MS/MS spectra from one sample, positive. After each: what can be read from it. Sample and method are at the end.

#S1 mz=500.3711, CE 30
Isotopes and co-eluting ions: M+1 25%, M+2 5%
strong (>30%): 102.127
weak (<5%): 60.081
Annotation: Ranked ion formulas (unconfirmed): C31H50NO4+ (score 0.14, explains 77%). Small ions: 102.127 C6H16N+. tR 3.8 min.

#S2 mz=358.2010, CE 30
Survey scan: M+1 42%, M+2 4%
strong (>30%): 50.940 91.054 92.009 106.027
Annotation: Ion formula probably C21H28NO4+. A better scan would help confirm this. tR 3.9 min.

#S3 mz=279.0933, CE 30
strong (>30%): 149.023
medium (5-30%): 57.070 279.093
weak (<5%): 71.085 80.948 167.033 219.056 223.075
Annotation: Ion formula probably C18H16OP+. This spectrum alone may not be enough to confirm it. Some main peaks are unassigned, so the spectrum may be mixed. The spectrum may be mixed. tR 3.9 min.

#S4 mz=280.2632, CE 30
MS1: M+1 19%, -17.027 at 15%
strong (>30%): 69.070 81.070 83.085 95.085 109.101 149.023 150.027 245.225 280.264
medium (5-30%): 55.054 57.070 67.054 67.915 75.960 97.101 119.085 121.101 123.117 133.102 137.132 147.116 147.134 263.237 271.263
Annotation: Ion formula C18H34NO+; adduct and structure open. Estimated probability 0.98. tR 3.9 min.

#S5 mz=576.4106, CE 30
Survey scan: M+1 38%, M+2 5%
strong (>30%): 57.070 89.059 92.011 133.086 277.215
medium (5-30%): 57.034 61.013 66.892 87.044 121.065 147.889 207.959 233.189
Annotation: [M+NH4]+ of C30H54O9; best candidate, uncertain: Anapoe-X-114, CC(C)(C)CC(C)(C)c1ccc(OCCOCCOCCOCCOCCOCCOCCOCCO)cc1. Likely class: Benzene and substituted derivatives. Estimated probability 0.67. tR 3.9 min.
Ranked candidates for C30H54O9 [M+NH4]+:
- Anapoe-X-114, CC(C)(C)CC(C)(C)c1ccc(OCCOCCOCCOCCOCCOCCOCCOCCO)cc1 0.67
- other 0.33

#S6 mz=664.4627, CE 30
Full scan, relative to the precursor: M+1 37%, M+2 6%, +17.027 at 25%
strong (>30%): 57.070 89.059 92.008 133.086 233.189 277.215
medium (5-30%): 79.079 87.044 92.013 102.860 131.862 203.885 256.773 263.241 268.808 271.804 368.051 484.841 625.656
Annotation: Ion formula probably C34H66NO11+. Estimated probability 0.61. tR 3.9 min.

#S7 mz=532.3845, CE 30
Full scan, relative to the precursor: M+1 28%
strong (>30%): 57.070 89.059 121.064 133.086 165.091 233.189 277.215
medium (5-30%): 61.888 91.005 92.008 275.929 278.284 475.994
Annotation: Likely CC(C)(C)CC(C)(C)c1ccc(OCCOCCOCCOCCOCCOCCOCCO)cc1 (C28H50O8, [M+NH4]+). Likely class: Benzene and substituted derivatives. Estimated probability 0.75. tR 3.9 min.
Ranked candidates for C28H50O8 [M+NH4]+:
- CC(C)(C)CC(C)(C)c1ccc(OCCOCCOCCOCCOCCOCCOCCO)cc1 0.75
- other 0.25

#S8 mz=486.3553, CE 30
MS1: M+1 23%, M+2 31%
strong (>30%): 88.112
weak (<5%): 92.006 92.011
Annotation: Ranked ion formulas (unconfirmed): C28H49NNaO4+ (score 0.11, explains 74%). Small ions: 88.112 C5H14N+. tR 4.0 min.

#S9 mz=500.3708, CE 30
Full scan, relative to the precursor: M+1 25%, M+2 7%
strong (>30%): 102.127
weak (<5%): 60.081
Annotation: Ranked ion formulas (unconfirmed): C24H55NO7P+ (score 0.13, explains 65%). Small ions: 102.127 C6H16N+. tR 4.0 min.

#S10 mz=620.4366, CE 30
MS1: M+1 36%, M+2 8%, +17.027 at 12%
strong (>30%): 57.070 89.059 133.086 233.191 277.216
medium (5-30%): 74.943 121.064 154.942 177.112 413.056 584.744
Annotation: [M+NH4]+ of C32H58O10; a weak lead is CCCCCCCCc1ccc(OCCOCCOCCOCCOCCOCCOCCOCCOCCO)cc1 or something close to it. Estimated probability 0.52. tR 4.0 min.
Ranked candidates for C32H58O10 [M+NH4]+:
- Igepal CA, CC(C)(C)CC(C)(C)c1ccc(OCCOCCOCCOCCOCCOCCOCCOCCOCCO)cc1 0.30
- CCCCCCCCc1ccc(OCCOCCOCCOCCOCCOCCOCCOCCOCCO)cc1 0.28
- other 0.42

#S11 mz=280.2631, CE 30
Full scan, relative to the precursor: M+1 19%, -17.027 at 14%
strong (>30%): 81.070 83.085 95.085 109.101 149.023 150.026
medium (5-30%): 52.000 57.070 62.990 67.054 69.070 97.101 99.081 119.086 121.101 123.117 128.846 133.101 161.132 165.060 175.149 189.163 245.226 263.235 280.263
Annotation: Ion formula C18H34NO+; adduct and structure open. Estimated probability 0.98. tR 4.0 min.

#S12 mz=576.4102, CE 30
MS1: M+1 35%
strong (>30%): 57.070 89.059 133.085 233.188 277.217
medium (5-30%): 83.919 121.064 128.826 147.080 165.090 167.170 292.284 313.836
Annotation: [M+NH4]+ of C30H54O9; best candidate, uncertain: Anapoe-X-114, CC(C)(C)CC(C)(C)c1ccc(OCCOCCOCCOCCOCCOCCOCCOCCO)cc1. Likely class: Benzene and substituted derivatives. Estimated probability 0.69. tR 4.1 min.
Ranked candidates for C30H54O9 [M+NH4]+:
- Anapoe-X-114, CC(C)(C)CC(C)(C)c1ccc(OCCOCCOCCOCCOCCOCCOCCOCCO)cc1 0.69
- other 0.31

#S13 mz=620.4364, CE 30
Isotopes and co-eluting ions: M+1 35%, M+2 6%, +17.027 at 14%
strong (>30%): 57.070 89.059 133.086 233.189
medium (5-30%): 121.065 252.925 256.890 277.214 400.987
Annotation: [M+NH4]+ of C32H58O10; a weak lead is CCCCCCCCc1ccc(OCCOCCOCCOCCOCCOCCOCCOCCOCCO)cc1 or something close to it. Estimated probability 0.52. tR 4.1 min.
Ranked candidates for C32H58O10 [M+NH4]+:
- Igepal CA, CC(C)(C)CC(C)(C)c1ccc(OCCOCCOCCOCCOCCOCCOCCOCCOCCO)cc1 0.30
- CCCCCCCCc1ccc(OCCOCCOCCOCCOCCOCCOCCOCCOCCO)cc1 0.28
- other 0.42

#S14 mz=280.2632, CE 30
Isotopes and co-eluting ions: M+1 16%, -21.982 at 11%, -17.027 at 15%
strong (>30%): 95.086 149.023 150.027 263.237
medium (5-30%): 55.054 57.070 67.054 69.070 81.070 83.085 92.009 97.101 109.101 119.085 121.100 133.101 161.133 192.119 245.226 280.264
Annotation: Ion formula C18H34NO+; adduct and structure open. Estimated probability 0.98. tR 4.1 min.

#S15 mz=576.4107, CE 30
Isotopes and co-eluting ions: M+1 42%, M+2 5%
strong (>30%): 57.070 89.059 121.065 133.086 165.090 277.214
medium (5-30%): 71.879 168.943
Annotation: [M+NH4]+ of C30H54O9; best candidate, uncertain: Anapoe-X-114, CC(C)(C)CC(C)(C)c1ccc(OCCOCCOCCOCCOCCOCCOCCOCCO)cc1. Likely class: Benzene and substituted derivatives. Estimated probability 0.69. tR 4.2 min.
Ranked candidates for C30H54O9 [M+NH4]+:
- Anapoe-X-114, CC(C)(C)CC(C)(C)c1ccc(OCCOCCOCCOCCOCCOCCOCCOCCO)cc1 0.69
- other 0.31

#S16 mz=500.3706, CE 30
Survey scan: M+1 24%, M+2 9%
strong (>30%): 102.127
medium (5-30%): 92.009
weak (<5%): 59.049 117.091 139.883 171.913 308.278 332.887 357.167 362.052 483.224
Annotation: Ranked ion formulas (unconfirmed): C24H55NO7P+ (score 0.17, explains 50%). Small ions: 102.127 C6H16N+. tR 4.2 min.

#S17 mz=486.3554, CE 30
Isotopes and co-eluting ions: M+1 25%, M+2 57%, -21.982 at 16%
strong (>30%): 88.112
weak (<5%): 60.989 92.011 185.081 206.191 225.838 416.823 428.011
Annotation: Ranked ion formulas (unconfirmed): C28H49NNaO4+ (score 0.08, explains 58%). Small ions: 88.112 C5H14N+. tR 4.2 min.

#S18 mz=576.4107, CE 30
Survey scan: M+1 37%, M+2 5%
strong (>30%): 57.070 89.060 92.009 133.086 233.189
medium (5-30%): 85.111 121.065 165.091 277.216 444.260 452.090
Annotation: [M+NH4]+ of C30H54O9; best candidate, uncertain: Anapoe-X-114, CC(C)(C)CC(C)(C)c1ccc(OCCOCCOCCOCCOCCOCCOCCOCCO)cc1. Likely class: Benzene and substituted derivatives. Estimated probability 0.68. tR 4.3 min.
Ranked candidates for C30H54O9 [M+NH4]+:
- Anapoe-X-114, CC(C)(C)CC(C)(C)c1ccc(OCCOCCOCCOCCOCCOCCOCCOCCO)cc1 0.68
- other 0.32

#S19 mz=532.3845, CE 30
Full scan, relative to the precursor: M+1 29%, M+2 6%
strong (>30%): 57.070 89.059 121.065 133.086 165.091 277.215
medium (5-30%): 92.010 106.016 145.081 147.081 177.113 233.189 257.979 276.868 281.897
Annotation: Likely CC(C)(C)CC(C)(C)c1ccc(OCCOCCOCCOCCOCCOCCOCCO)cc1 (C28H50O8, [M+NH4]+). Estimated probability 0.75. tR 4.3 min.
Ranked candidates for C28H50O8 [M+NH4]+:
- CC(C)(C)CC(C)(C)c1ccc(OCCOCCOCCOCCOCCOCCOCCO)cc1 0.75
- other 0.25

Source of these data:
Source: Mus musculus
MS platform: Thermo Q Exactive Orbitrap
Run details: material: differentiated adipocytes (cultured cells); time: 96 h; treatment: branched-chain fatty acid mix (iso-FA 16:0, iso-FA 17:0, anteiso-FA 17:0); dose: 100 uM; genotype: wild type; strain: 3T3-L1
Study: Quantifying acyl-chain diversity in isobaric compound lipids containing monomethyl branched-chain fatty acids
